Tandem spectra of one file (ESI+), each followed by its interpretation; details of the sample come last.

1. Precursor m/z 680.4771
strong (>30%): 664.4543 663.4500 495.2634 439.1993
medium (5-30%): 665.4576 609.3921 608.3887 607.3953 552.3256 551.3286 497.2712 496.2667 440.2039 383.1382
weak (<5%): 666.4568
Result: [M+NH4]+ of C42H63O4P, probably Tris(2,4-di-tert-butylphenyl)phosphate, CC(C)(C)c1ccc(OP(=O)(Oc2ccc(C(C)(C)C)cc2C(C)(C)C)Oc2ccc(C(C)(C)C)cc2C(C)(C)C)c(C(C)(C)C)c1. Likely class: Organic phosphoric acids and derivatives. Estimated probability 0.79. RT = 737 s.
Assigned peaks: m/z 663.4500 C42H64O4P+; m/z 552.3256 C33H47NO4P+; m/z 551.3286 C34H48O4P+; m/z 495.2634 C30H40O4P+; m/z 439.1993 C26H32O4P+; m/z 383.1382 C22H24O4P+
Ranked candidates for C42H63O4P [M+NH4]+: 0.79 Tris(2,4-di-tert-butylphenyl)phosphate, CC(C)(C)c1ccc(OP(=O)(Oc2ccc(C(C)(C)C)cc2C(C)(C)C)Oc2ccc(C(C)(C)C)cc2C(C)(C)C)c(C(C)(C)C)c1; 0.21 something else

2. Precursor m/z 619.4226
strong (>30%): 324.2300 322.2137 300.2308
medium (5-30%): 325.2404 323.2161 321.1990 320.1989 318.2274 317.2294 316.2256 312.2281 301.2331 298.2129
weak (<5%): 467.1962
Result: Tentative composition C40H56N2NaO2+. Another ion of the same compound would help confirm this. Estimated probability 0.73. RT = 489 s.
Assigned peaks: m/z 312.2281 C19H31NNaO+

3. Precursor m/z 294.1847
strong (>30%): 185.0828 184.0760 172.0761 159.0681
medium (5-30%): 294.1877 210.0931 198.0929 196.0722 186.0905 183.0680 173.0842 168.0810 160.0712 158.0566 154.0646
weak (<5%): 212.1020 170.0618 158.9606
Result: Tentative formulas, best first: C20H24NO+ (score 0.94, explains 60%). The first would be C20H23NO as [M+H]+. Assuming C20H24NO+: assigned ions: 186.0905 C12H12NO+, 184.0760 C12H10NO+, 172.0761 C11H10NO+, 168.0810 C12H10N+, 154.0646 C11H8N+. RT = 457 s

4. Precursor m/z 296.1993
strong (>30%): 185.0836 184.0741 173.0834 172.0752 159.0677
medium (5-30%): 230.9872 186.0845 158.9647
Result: Tentative formulas, best first: C20H26NO+ (score 0.89, explains 76%). The first would be C20H25NO as [M+H]+. Assuming C20H26NO+: assigned ions: 184.0741 C12H10NO+, 172.0752 C11H10NO+. RT = 502 s

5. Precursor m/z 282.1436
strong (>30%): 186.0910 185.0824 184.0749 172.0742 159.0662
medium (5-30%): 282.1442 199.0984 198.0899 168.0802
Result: Tentative formulas, best first: C13H20N3O4+ (score 0.76, explains 100%). The first would be C13H19N3O4 as [M+H]+. Assuming C13H20N3O4+: fragment formulas: 186.0910 C12H12NO+, 184.0749 C12H10NO+, 172.0742 C11H10NO+, 168.0802 C12H10N+. RT = 464 s

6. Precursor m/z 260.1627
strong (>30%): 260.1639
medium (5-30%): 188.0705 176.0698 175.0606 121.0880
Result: [M+H]+ of C16H21NO2; best candidate, uncertain: 2-heptyl-3-hydroxy-4(1H)-Quinolone, CCCCCCCc1nc2ccccc2c(O)c1O. RT = 732 s

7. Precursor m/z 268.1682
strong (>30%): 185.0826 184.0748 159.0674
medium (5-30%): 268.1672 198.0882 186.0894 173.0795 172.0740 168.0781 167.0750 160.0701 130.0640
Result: Tentative formulas, best first: C18H22NO+ (score 0.92, explains 74%). The first would be C18H21NO as [M+H]+. Assuming C18H22NO+: fragments: 186.0894 C12H12NO+, 184.0748 C12H10NO+, 172.0740 C11H10NO+, 130.0640 C9H8N+. RT = 445 s

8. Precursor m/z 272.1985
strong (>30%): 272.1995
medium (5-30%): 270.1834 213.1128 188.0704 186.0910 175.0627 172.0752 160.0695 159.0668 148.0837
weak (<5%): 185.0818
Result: [M+H]+ of C18H25NO; probably 2-Nonylquinolin-4(1h)-One, CCCCCCCCCc1cc(=O)c2ccccc2[nH]1 or a near isomer. RT = 532 s

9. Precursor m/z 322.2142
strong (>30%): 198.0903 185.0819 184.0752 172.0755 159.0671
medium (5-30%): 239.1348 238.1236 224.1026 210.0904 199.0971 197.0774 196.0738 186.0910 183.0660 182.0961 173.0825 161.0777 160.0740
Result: Tentative formulas, best first: C22H28NO+ (score 0.60, explains 83%). The first would be C22H27NO as [M+H]+. Assuming C22H28NO+: fragments: 210.0904 C14H12NO+, 198.0903 C13H12NO+, 196.0738 C13H10NO+, 186.0910 C12H12NO+, 184.0752 C12H10NO+, 182.0961 C13H12N+, 172.0755 C11H10NO+, 160.0740 C10H10NO+. RT = 507 s

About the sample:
Species named by the depositors: Mus musculus
MS platform: maXis 4G
Study design: A small example dataset for GNPS molecular networking combining metabolite extracts from diseased human lung tissue and from microbial isolates. It focuses on visualizing quinolone metabolites. No controlled intervention is designed.
Material: microbial isolate extract
Study: Subset of metabolome from diseased human lung for protocol example
Tags: diseased human lung metabolome
Repository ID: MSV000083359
